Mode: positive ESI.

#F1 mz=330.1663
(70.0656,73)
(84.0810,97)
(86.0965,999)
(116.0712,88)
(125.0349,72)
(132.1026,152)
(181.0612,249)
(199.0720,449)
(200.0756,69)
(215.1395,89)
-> Likely formula C14H23N3O6 ([M+H]+, ion C14H24N3O6+). Retention 118 s.
Peak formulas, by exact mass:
- m/z 70.0656 C4H8N+
- m/z 84.0810 C5H10N+
- m/z 86.0965 C5H12N+
- m/z 116.0712 C5H10NO2+
- m/z 125.0349 C5H5N2O2+
- m/z 132.1026 C6H14NO2+
- m/z 181.0612 C8H9N2O3+
- m/z 199.0720 C8H11N2O4+
- m/z 215.1395 C10H19N2O3+

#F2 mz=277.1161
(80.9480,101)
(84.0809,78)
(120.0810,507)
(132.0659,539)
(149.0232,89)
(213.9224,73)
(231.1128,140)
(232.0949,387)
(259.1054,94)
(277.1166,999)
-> Ion formula probably C12H18N2NaO4+. This scan alone may not settle the call. Retention 47 s.
Peak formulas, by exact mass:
- m/z 84.0809 C5H10N+
- m/z 120.0810 C8H10N+
- m/z 132.0659 C5H10NO3+
- m/z 149.0232 C8H5O3+
- m/z 232.0949 C11H15NNaO3+ (CH3NO lost)
- m/z 259.1054 C12H16N2NaO3+ (H2O lost)
- m/z 277.1166 C12H18N2NaO4+ (precursor)

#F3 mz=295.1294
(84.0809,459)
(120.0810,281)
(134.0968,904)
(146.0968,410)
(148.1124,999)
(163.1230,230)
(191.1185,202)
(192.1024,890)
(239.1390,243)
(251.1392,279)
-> Ion formula probably C14H19N2O5+. Retention 143 s.
Peak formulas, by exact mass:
- m/z 84.0809 C5H10N+
- m/z 120.0810 C8H10N+
- m/z 134.0968 C9H12N+
- m/z 146.0968 C10H12N+
- m/z 148.1124 C10H14N+
- m/z 163.1230 C10H15N2+
- m/z 191.1185 C11H15N2O+
- m/z 192.1024 C11H14NO2+
- m/z 239.1390 C12H19N2O3+ (C2O2 lost)
- m/z 251.1392 C13H19N2O3+ (CO2 lost)

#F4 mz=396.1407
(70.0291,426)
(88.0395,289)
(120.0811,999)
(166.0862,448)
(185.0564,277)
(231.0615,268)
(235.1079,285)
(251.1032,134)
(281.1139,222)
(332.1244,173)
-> [M+H]+ of C17H21N3O8; a weak lead is Asp-Asp-Phe, NC(CC(=O)O)C(=O)NC(CC(=O)O)C(=O)NC(Cc1ccccc1)C(=O)O or something close to it. Retention 119 s.
Peak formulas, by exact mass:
- m/z 70.0291 C3H4NO+
- m/z 88.0395 C3H6NO2+
- m/z 120.0811 C8H10N+
- m/z 166.0862 C9H12NO2+
- m/z 185.0564 C7H9N2O4+
- m/z 231.0615 C8H11N2O6+
- m/z 235.1079 C12H15N2O3+
- m/z 251.1032 C12H15N2O4+
- m/z 281.1139 C13H17N2O5+
- m/z 332.1244 C16H18N3O5+ (CH2O2 + H2O lost)
Possible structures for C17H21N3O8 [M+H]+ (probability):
- 0.20 NC(CC(=O)NC(CC(=O)O)C(=O)NC(Cc1ccccc1)C(=O)O)C(=O)O
- 0.16 Asp-Asp-Phe, NC(CC(=O)O)C(=O)NC(CC(=O)O)C(=O)NC(Cc1ccccc1)C(=O)O
- 0.64 not listed

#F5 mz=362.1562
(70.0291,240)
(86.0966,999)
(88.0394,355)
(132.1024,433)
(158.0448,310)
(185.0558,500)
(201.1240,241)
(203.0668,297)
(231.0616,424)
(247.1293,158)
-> Likely formula C14H23N3O8 ([M+H]+, ion C14H24N3O8+). Retention 88 s.
Peak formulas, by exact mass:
- m/z 70.0291 C3H4NO+
- m/z 86.0966 C5H12N+
- m/z 88.0394 C3H6NO2+
- m/z 132.1024 C6H14NO2+
- m/z 158.0448 C6H8NO4+
- m/z 185.0558 C7H9N2O4+
- m/z 201.1240 C9H17N2O3+
- m/z 203.0668 C7H11N2O5+
- m/z 231.0616 C8H11N2O6+
- m/z 247.1293 C10H19N2O5+
Possible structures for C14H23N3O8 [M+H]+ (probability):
- 0.15 Asp-Asp-Ile, CCC(C)C(NC(=O)C(CC(=O)O)NC(=O)C(N)CC(=O)O)C(=O)O
- 0.14 Asp-Asp-Leu, CC(C)CC(NC(=O)C(CC(=O)O)NC(=O)C(N)CC(=O)O)C(=O)O
- 0.71 not listed

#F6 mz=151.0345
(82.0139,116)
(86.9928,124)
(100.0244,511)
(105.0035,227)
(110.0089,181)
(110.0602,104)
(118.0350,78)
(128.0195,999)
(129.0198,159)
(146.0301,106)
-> Probably not a sample metabolite as such: magnesium adduct ion, MgC5H7N2O2+. Retention 78 s.

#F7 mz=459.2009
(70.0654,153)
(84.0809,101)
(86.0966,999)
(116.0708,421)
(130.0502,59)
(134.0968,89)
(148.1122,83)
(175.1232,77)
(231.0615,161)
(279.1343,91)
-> Low-mass fragments fit 148.1122 C10H14N+, 134.0968 C9H12N+, 130.0502 C5H8NO3+, 116.0708 C5H10NO2+, 86.0966 C5H12N+, 84.0809 C5H10N+, 70.0654 C4H8N+. Possible markers: 86.0966 (leucine or isoleucine immonium), 70.0654 (proline immonium). No confident formula. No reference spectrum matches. Retention 135 s.

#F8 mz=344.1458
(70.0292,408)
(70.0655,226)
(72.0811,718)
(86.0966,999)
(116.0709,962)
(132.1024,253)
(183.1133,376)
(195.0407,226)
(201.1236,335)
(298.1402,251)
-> Neutral losses: CH2O2 to 298.1402. Candidate ion formulas, none certain: C14H22N3O7+, score 0.85. Top candidate: [M+H]+ of C14H21N3O7. Under C14H22N3O7+: fragments: 298.1402 C13H20N3O5+, 201.1236 C9H17N2O3+, 195.0407 C8H7N2O4+, 183.1133 C9H15N2O2+, 132.1024 C6H14NO2+, 116.0709 C5H10NO2+, 86.0966 C5H12N+, 72.0811 C4H10N+, 70.0655 C4H8N+, 70.0292 C3H4NO+. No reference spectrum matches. Retention 124 s.

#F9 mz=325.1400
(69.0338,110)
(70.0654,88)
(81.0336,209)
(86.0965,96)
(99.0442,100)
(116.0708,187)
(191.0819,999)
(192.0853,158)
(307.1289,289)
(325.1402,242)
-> [M+H]+ of C15H20N2O6, probably Quinoxalinedione + 2Methyl +, Cc1cc2[nH]c(=O)c(=O)n(CC(O)C(O)C(O)CO)c2cc1C. Retention 144 s.
Peak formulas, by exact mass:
- m/z 69.0338 C4H5O+
- m/z 70.0654 C4H8N+
- m/z 81.0336 C5H5O+
- m/z 86.0965 C5H12N+
- m/z 99.0442 C5H7O2+
- m/z 116.0708 C5H10NO2+
- m/z 191.0819 C10H11N2O2+
- m/z 307.1289 C15H19N2O5+ (H2O lost)
- m/z 325.1402 C15H21N2O6+ (precursor)
Possible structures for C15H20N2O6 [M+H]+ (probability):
- 0.80 Quinoxalinedione + 2Methyl +, Cc1cc2[nH]c(=O)c(=O)n(CC(O)C(O)C(O)CO)c2cc1C
- 0.20 not listed

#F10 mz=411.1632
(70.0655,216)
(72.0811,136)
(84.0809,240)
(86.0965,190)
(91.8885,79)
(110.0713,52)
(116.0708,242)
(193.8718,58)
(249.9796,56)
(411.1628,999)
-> Low-mass fragments fit 116.0708 C5H10NO2+, 86.0965 C5H12N+, 84.0809 C5H10N+, 72.0811 C4H10N+, 70.0655 C4H8N+. Possible markers: 86.0965 (leucine or isoleucine immonium), 84.0809 (lysine or pipecolate immonium), 70.0655 (proline immonium). No confident formula. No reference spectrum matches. Retention 142 s.

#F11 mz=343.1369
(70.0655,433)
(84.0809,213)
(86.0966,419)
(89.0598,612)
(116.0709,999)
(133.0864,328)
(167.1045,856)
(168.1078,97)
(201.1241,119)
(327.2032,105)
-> Neutral losses: C6H8O6 to 167.1045. Low-mass fragments fit 133.0864 C6H13O3+, 116.0709 C5H10NO2+, 89.0598 C4H9O2+, 86.0966 C5H12N+, 84.0809 C5H10N+, 70.0655 C4H8N+. Possible markers: 133.0864 (polyethylene glycol unit), 89.0598 (polyethylene glycol unit), 86.0966 (leucine or isoleucine immonium). No confident formula. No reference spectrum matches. Retention 139 s.

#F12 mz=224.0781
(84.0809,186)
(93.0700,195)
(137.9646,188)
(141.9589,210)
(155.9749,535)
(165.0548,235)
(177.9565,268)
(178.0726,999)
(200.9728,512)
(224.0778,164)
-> Ion formula probably C8H10N5O3+. The call may need more than this one scan. Retention 47 s.

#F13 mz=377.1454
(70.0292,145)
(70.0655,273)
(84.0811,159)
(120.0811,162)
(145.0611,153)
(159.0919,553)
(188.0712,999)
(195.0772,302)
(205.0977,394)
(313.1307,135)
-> [M+H]+ of C17H20N4O6; a weak lead is NC(CC(=O)O)C(=O)NCC(=O)NC(Cc1c[nH]c2ccccc12)C(=O)O or something close to it. Retention 132 s.
Peak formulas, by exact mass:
- m/z 70.0292 C3H4NO+
- m/z 70.0655 C4H8N+
- m/z 84.0811 C5H10N+
- m/z 120.0811 C8H10N+
- m/z 145.0611 C5H9N2O3+
- m/z 159.0919 C10H11N2+
- m/z 188.0712 C11H10NO2+
- m/z 195.0772 C9H11N2O3+
- m/z 205.0977 C11H13N2O2+
- m/z 313.1307 C16H17N4O3+ (CH2O2 + H2O lost)
Possible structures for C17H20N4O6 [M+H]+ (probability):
- 0.38 NC(CC(=O)O)C(=O)NCC(=O)NC(Cc1c[nH]c2ccccc12)C(=O)O
- 0.11 NCC(=O)NC(CC(=O)O)C(=O)NC(Cc1c[nH]c2ccccc12)C(=O)O
- 0.51 not listed

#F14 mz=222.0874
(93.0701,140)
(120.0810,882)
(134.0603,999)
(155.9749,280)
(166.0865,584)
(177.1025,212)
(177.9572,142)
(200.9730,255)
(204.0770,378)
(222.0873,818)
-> Ion formula probably C10H12N3O3+. Retention 56 s.
Peak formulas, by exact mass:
- m/z 93.0701 C7H9+
- m/z 120.0810 C8H10N+
- m/z 134.0603 C8H8NO+ (C2H4N2O2 lost)
- m/z 166.0865 C9H12NO2+ (CN2O lost)
- m/z 204.0770 C10H10N3O2+ (H2O lost)
- m/z 222.0873 C10H12N3O3+ (precursor)

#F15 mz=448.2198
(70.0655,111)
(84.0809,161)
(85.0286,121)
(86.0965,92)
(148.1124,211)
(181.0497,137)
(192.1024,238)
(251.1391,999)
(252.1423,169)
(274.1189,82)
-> Low-mass fragments fit 148.1124 C10H14N+, 86.0965 C5H12N+, 85.0286 C4H5O2+, 84.0809 C5H10N+, 70.0655 C4H8N+. Possible markers: 84.0809 (lysine or pipecolate immonium). No confident formula. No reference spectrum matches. Retention 129 s.

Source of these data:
Sample origin: Mus musculus
Acquired on: Q Exactive
Material: feces
Study: Mono-Colonized GF Reporter Mice
Tags: Germ-free, Mouse
